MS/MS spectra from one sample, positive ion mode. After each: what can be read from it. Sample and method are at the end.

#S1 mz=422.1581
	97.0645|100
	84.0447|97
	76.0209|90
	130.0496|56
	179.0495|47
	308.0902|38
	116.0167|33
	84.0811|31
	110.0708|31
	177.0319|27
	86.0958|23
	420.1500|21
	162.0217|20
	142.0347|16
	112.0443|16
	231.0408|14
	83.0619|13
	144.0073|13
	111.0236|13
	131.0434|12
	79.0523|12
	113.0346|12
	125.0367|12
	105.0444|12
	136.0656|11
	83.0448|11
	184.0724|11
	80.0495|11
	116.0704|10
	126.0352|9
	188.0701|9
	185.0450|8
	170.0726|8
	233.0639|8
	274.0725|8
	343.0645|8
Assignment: Likely formula C16H27N3O8S ([M+H]+, ion C16H28N3O8S+). Class: Carboxylic acids and derivatives. It comes off at 137 s.
Peak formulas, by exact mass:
  308.0902 = C10H18N3O6S+ loss of C6H10O2
  188.0701 = C11H10NO2+
  185.0450 = C8H9O5+
  162.0217 = C5H8NO3S+
  142.0347 = C2H8NO6+
  131.0434 = C4H7N2O3+
  130.0496 = C5H8NO3+
  125.0367 = C2H9N2O2S+
  116.0704 = C5H10NO2+
  116.0167 = C4H6NOS+
  113.0346 = C4H5N2O2+
  110.0708 = C5H8N3+
  105.0444 = C6H5N2+
  97.0645 = C6H9O+
  86.0958 = C5H12N+
  84.0811 = C5H10N+
  84.0447 = C4H6NO+
  80.0495 = C5H6N+
  76.0209 = C2H6NS+

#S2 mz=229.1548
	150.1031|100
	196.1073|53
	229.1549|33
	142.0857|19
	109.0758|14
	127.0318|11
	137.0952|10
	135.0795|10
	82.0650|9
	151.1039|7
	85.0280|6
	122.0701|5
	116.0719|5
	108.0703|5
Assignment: Likely formula C11H20N2O3 ([M+H]+, ion C11H21N2O3+). Class: Carboxylic acids and derivatives. A better scan would help confirm this. It comes off at 138 s.
Peak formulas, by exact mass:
  229.1549 = C11H21N2O3+ (precursor)
  142.0857 = C7H12NO2+ loss of C4H9NO
  137.0952 = C9H13O+ loss of C2H8N2O2
  135.0795 = C9H11O+ loss of C2H10N2O2
  109.0758 = C6H9N2+ loss of C5H12O3
  85.0280 = C4H5O2+ loss of C7H16N2O
  82.0650 = C5H8N+ loss of C6H13NO3

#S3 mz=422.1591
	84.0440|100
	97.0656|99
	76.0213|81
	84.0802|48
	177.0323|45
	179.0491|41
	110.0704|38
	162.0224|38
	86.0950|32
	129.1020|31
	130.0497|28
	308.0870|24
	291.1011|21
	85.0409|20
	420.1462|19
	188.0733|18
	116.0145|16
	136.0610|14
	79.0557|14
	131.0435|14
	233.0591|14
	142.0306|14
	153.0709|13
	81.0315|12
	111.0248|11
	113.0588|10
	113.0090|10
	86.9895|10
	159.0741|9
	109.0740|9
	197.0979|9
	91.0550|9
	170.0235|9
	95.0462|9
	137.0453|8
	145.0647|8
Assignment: Likely formula C16H27N3O8S ([M+H]+, ion C16H28N3O8S+). Class: Carboxylic acids and derivatives. It comes off at 139 s.
Peak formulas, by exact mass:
  308.0870 = C13H14N3O6+ loss of C3H14O2S
  291.1011 = C11H19N2O5S+ loss of C5H9NO3
  233.0591 = C8H13N2O4S+ loss of C8H15NO4
  188.0733 = C8H14NO2S+
  162.0224 = C5H8NO3S+
  153.0709 = C12H9+
  145.0647 = C10H9O+
  142.0306 = C6H8NOS+
  137.0453 = C4H9O5+
  136.0610 = C4H10NO4+
  131.0435 = C4H7N2O3+
  130.0497 = C5H8NO3+
  129.1020 = C6H13N2O+
  113.0588 = C6H9O2+
  113.0090 = CH5O6+
  111.0248 = C6H7S+
  110.0704 = C5H8N3+
  97.0656 = C6H9O+
  91.0550 = C7H7+
  86.9895 = C3H3OS+
  86.0950 = C5H12N+
  85.0409 = C3H5N2O+
  84.0802 = C5H10N+
  84.0440 = C4H6NO+
  76.0213 = C2H6NS+

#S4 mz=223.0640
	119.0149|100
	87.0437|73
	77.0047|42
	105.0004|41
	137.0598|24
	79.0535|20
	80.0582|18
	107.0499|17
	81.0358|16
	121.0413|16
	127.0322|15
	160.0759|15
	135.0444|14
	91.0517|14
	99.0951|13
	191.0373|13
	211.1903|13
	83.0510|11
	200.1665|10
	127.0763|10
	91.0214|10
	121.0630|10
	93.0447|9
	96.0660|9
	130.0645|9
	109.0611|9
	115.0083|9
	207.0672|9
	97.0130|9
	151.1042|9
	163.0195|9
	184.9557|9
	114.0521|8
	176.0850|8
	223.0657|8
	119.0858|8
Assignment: Mass differences fit CH4O to 191.0373. Small ions: 127.0763 C7H11O2+, 119.0858 C9H11+, 107.0499 C7H7O+, 87.0437 C4H7O2+. It comes off at 140 s.

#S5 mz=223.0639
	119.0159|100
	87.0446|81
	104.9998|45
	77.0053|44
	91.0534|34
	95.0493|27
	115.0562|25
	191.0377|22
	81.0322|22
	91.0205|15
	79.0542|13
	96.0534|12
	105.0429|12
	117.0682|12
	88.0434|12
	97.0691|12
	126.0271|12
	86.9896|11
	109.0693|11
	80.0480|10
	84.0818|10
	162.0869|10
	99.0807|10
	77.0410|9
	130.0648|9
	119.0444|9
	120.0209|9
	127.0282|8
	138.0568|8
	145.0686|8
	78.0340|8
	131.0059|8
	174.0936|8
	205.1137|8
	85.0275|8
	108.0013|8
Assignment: Mass differences fit CH4O to 191.0377, C5H8O4 to 91.0205, C6H10O4 to 77.0053. Small ions: 130.0648 C9H8N+, 87.0446 C4H7O2+, 84.0818 C5H10N+, 79.0542 C6H7+, 78.0340 C5H4N+. It comes off at 142 s.

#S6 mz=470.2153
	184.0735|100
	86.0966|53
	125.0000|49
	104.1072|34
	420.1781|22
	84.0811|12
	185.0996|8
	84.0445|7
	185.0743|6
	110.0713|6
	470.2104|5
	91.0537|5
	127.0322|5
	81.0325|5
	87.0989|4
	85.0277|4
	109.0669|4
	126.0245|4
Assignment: A weak lead: PC 11:1;O2, C19H36NO10P, [M+H]+. It comes off at 143 s.
Peak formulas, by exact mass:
  470.2104 = C19H37NO10P+ (precursor)
  420.1781 = C18H31NO8P+ loss of CH6O2
  184.0735 = C5H15NO4P+
  125.0000 = C2H6O4P+
  104.1072 = C5H14NO+
  91.0537 = C7H7+
  86.0966 = C5H12N+
  85.0277 = C4H5O2+
  84.0811 = C5H10N+
  84.0445 = C4H6NO+
  81.0325 = C5H5O+

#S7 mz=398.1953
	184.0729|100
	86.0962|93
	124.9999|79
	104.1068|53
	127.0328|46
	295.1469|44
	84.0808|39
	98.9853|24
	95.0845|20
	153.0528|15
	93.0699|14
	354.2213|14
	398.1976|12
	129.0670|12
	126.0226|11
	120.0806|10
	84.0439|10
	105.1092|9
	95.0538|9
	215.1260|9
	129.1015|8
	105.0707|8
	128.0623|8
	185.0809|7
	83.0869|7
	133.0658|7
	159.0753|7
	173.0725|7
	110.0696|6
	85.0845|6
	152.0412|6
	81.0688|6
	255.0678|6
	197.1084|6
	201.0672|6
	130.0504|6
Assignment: Best ion formula, uncertain: C16H33NO8P+. It comes off at 146 s.
Peak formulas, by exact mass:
  398.1976 = C16H33NO8P+ (precursor)
  215.1260 = C11H19O4+ loss of C5H14NO4P
  201.0672 = C9H14O3P+ loss of C7H19NO5
  185.0809 = C9H13O4+
  184.0729 = C5H15NO4P+
  133.0658 = C9H9O+
  130.0504 = C5H8NO3+
  124.9999 = C2H6O4P+
  120.0806 = C8H10N+
  105.0707 = C8H9+
  104.1068 = C5H14NO+
  98.9853 = H4O4P+
  95.0845 = C7H11+
  93.0699 = C7H9+
  86.0962 = C5H12N+
  84.0808 = C5H10N+
  84.0439 = C4H6NO+
  81.0688 = C6H9+

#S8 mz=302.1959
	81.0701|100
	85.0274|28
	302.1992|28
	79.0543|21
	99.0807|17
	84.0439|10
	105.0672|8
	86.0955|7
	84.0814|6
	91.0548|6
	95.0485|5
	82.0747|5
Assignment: Likely formula C15H27NO5 ([M+H]+, ion C15H28NO5+). A better scan would help confirm this. It comes off at 147 s.
Peak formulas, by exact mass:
  302.1992 = C15H28NO5+ (precursor)
  99.0807 = C6H11O+
  95.0485 = C6H7O+
  91.0548 = C7H7+
  86.0955 = C5H12N+
  85.0274 = C4H5O2+
  84.0814 = C5H10N+
  84.0439 = C4H6NO+
  81.0701 = C6H9+
  79.0543 = C6H7+

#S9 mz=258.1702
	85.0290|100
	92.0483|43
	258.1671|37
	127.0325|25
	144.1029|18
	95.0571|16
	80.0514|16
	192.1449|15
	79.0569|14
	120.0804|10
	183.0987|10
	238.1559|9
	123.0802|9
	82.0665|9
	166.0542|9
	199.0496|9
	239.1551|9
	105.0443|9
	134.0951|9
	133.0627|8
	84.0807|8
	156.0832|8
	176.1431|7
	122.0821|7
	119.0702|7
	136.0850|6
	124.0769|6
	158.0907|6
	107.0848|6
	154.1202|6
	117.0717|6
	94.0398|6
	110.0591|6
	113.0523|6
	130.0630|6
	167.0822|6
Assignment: Best ion formula, uncertain: C13H24NO4+. It comes off at 147 s.
Peak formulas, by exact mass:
  258.1671 = C13H24NO4+ (precursor)
  176.1431 = C12H18N+ loss of CH6O4
  144.1029 = C7H14NO2+ loss of C6H10O2
  134.0951 = C9H12N+ loss of C4H12O4
  124.0769 = C7H10NO+ loss of C6H14O3
  123.0802 = C8H11O+ loss of C5H13NO3
  122.0821 = C4H12NO3+ loss of C9H12O
  120.0804 = C8H10N+ loss of C5H14O4
  119.0702 = C5H11O3+ loss of C8H13NO
  110.0591 = C6H8NO+ loss of C7H16O3
  107.0848 = C8H11+ loss of C5H13NO4
  92.0483 = C6H6N+ loss of C7H18O4
  85.0290 = C4H5O2+ loss of C9H19NO2
  84.0807 = C5H10N+ loss of C8H14O4

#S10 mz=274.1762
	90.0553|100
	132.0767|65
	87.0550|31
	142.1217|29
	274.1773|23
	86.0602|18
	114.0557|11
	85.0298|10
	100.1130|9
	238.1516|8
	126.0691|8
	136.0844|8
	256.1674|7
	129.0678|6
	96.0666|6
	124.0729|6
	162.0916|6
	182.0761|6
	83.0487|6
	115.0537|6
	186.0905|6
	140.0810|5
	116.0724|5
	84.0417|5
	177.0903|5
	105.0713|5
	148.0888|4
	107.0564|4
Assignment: Best ion formula, uncertain: C12H24N3O4+. It comes off at 148 s.
Peak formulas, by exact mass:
  274.1773 = C12H24N3O4+ (precursor)
  256.1674 = C12H22N3O3+ loss of H2O
  177.0903 = C11H13O2+ loss of CH11N3O2
  162.0916 = C10H12NO+ loss of C2H12N2O3
  142.1217 = C8H16NO+ loss of C4H8N2O3
  140.0810 = C6H10N3O+ loss of C6H14O3
  132.0767 = C4H10N3O2+ loss of C8H14O2
  115.0537 = C9H7+ loss of C3H17N3O4
  114.0557 = C5H8NO2+ loss of C7H16N2O2
  100.1130 = C6H14N+ loss of C6H10N2O4
  90.0553 = C3H8NO2+ loss of C9H16N2O2
  87.0550 = C3H7N2O+ loss of C9H17NO3
  86.0602 = C4H8NO+ loss of C8H16N2O3
  83.0487 = C5H7O+ loss of C7H17N3O3

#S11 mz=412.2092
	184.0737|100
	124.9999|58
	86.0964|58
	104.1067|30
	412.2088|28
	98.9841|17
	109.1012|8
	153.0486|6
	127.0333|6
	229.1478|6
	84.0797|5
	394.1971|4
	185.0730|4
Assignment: A weak lead: LPC 9:1;O, C17H34NO8P, [M+H]+. It comes off at 148 s.
Peak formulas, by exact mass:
  412.2088 = C17H35NO8P+ (precursor)
  394.1971 = C17H33NO7P+ loss of H2O
  124.9999 = C2H6O4P+
  109.1012 = C8H13+
  104.1067 = C5H14NO+
  98.9841 = H4O4P+
  86.0964 = C5H12N+
  84.0797 = C5H10N+

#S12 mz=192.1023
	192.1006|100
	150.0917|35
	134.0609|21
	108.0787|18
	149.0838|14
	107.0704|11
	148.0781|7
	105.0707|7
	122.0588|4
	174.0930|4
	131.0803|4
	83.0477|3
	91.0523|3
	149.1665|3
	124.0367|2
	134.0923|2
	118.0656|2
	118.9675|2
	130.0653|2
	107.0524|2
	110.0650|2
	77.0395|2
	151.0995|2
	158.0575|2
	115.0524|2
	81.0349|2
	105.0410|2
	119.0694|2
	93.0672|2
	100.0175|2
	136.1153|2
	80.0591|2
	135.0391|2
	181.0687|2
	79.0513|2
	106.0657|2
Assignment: Composition C11H14NO2+; not identified further. A better scan would help confirm this. It comes off at 151 s.
Peak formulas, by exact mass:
  192.1006 = C11H14NO2+ (precursor)
  150.0917 = C9H12NO+ loss of C2H2O
  134.0609 = C8H8NO+ loss of C3H6O
  130.0653 = C9H8N+ loss of C2H6O2
  122.0588 = C7H8NO+ loss of C4H6O
  118.0656 = C8H8N+ loss of C3H6O2
  106.0657 = C7H8N+ loss of C4H6O2
  105.0707 = C8H9+ loss of C3H5NO2
  83.0477 = C5H7O+ loss of C6H7NO
  77.0395 = C6H5+ loss of C5H9NO2

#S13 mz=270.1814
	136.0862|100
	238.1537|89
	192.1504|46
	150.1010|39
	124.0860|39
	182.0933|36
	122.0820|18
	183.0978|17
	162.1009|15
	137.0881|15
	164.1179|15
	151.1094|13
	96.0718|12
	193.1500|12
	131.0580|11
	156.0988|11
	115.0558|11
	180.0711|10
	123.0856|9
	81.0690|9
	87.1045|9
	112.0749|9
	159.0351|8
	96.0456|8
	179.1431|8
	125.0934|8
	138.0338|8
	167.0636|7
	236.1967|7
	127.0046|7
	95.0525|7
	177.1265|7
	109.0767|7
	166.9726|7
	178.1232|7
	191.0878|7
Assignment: Likely formula C13H23N3O3 ([M+H]+, ion C13H24N3O3+). It comes off at 152 s.
Peak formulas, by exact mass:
  238.1537 = C12H20N3O2+ loss of CH4O
  179.1431 = C12H19O+ loss of CH5N3O2
  178.1232 = C11H16NO+ loss of C2H8N2O2
  177.1265 = C12H17O+ loss of CH7N3O2
  164.1179 = C9H14N3+ loss of C4H10O3
  150.1010 = C8H12N3+ loss of C5H12O3
  136.0862 = C7H10N3+ loss of C6H14O3
  124.0860 = C6H10N3+ loss of C7H14O3
  122.0820 = C4H12NO3+ loss of C9H12N2
  112.0749 = C6H10NO+ loss of C7H14N2O2
  109.0767 = C6H9N2+ loss of C7H15NO3
  96.0456 = C5H6NO+ loss of C8H18N2O2
  81.0690 = C6H9+ loss of C7H15N3O3

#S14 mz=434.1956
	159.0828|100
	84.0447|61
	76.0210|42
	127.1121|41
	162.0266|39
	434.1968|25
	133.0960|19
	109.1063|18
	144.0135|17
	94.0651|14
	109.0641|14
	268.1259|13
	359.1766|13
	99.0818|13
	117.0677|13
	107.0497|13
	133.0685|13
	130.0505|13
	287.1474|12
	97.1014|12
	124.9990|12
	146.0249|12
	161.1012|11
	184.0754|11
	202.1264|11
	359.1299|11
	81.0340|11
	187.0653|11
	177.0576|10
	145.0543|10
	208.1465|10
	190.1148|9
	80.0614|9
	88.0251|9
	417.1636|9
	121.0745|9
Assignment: Likely formula C18H31N3O7S ([M+H]+, ion C18H32N3O7S+). Class: Carboxylic acids and derivatives. A better scan would help confirm this. It comes off at 155 s.
Structure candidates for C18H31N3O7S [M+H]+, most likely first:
  CCCCCC(=O)CCSCC(NC(=O)CCC(N)C(=O)O)C(=O)NCC(=O)O (in silico), p=13%
  CCCCCC(CC=O)SCC(NC(=O)CCC(N)C(=O)O)C(=O)NCC(=O)O, p=10%
  not listed, p=77%
Peak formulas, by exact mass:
  434.1968 = C18H32N3O7S+ (precursor)
  287.1474 = C14H23O6+ loss of C4H9N3OS
  208.1465 = C8H22N3OS+
  202.1264 = C10H20NOS+
  177.0576 = C7H13O3S+
  159.0828 = C8H15OS+
  144.0135 = CH6NO7+
  133.0960 = C5H13N2O2+
  133.0685 = C6H13OS+
  130.0505 = C5H8NO3+
  127.1121 = C8H15O+
  124.9990 = C4HN2O3+
  121.0745 = C7H9N2+
  109.0641 = C7H9O+
  107.0497 = C7H7O+
  97.1014 = C7H13+
  94.0651 = C6H8N+
  84.0447 = C4H6NO+
  81.0340 = C5H5O+
  76.0210 = C2H6NS+

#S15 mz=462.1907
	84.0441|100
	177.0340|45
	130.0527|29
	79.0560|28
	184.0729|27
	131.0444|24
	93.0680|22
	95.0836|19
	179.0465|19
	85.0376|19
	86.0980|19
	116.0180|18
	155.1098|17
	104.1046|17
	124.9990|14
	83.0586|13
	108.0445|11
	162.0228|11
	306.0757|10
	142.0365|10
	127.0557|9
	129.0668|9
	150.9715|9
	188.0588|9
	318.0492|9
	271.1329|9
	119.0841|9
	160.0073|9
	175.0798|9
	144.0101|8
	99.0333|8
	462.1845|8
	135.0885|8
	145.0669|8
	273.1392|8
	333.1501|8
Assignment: Best ion formula, uncertain: C19H32N3O8S+. Class: Carboxylic acids and derivatives. A better scan would help confirm this. It comes off at 156 s.
Peak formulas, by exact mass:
  462.1845 = C19H32N3O8S+ (precursor)
  306.0757 = C10H16N3O6S+ loss of C9H16O2
  179.0465 = C5H11N2O3S+
  175.0798 = C8H15O2S+
  162.0228 = C5H8NO3S+
  145.0669 = C7H13OS+
  144.0101 = C5H6NO2S+
  131.0444 = C4H7N2O3+
  129.0668 = C5H9N2O2+
  124.9990 = C4HN2O3+
  119.0841 = C9H11+
  108.0445 = C6H6NO+
  84.0441 = C4H6NO+

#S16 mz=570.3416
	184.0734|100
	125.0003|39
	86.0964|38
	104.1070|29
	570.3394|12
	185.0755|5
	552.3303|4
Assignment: Small ions: 104.1070 C5H14NO+, 86.0964 C5H12N+. Commonly read as 104.1070 (choline), though other structures fit. It comes off at 156 s.

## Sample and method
Organism or sample type: Mus musculus
Acquired on: maXis
Health: uninfected control
Material: heart tissue
Dataset: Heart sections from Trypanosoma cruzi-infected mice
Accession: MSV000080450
